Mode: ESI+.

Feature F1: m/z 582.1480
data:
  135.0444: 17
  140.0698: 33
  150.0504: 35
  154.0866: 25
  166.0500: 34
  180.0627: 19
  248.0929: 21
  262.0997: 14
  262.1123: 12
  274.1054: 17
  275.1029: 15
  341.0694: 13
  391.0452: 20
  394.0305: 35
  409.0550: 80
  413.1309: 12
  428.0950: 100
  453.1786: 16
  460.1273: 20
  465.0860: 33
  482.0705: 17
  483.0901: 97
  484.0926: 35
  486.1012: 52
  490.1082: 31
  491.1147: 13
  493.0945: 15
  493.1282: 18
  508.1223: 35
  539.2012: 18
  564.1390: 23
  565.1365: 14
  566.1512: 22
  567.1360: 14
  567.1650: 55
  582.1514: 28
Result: Precursor loses H2O to 564.1390. Fragments with one fitting formula: 154.0866 C8H12NO2+. Retention time: 2.9 min.

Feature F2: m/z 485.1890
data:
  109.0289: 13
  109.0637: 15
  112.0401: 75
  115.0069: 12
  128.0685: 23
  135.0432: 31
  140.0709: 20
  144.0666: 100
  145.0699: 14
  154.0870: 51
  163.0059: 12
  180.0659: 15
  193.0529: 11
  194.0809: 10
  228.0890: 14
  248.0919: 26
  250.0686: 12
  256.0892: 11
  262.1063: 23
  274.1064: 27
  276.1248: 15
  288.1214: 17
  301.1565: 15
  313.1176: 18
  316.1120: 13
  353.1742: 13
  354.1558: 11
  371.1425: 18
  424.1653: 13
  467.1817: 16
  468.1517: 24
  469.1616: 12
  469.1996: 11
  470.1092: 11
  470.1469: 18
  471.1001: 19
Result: Candidate ion formulas, none certain: C20H29N4O10+ (83% of fragment height). Fragments with one fitting formula: 154.0870 C8H12NO2+, 144.0666 C6H10NO3+, 140.0709 C7H10NO2+, 112.0401 C5H6NO2+, 109.0289 C6H5O2+. Retention time: 2.9 min.

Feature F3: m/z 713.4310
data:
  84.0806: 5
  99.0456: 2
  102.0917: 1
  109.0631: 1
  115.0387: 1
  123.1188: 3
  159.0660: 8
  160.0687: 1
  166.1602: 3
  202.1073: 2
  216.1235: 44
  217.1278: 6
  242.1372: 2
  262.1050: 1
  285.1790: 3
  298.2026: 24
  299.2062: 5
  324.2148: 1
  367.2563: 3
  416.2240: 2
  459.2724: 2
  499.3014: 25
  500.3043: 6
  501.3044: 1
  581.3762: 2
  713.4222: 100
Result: Fragments with one fitting formula: 166.1602 C11H20N+, 84.0806 C5H10N+. Retention time: 2.9 min.

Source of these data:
Organism or sample type: Lecanicillium psalliotae
Acquired on: Xevo TQ MS
Study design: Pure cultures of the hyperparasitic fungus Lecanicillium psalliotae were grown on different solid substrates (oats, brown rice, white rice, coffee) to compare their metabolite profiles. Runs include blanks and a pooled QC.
Medium: brown rice
Strain: H35
Title: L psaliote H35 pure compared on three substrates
Tags: Hyperparasite fungi
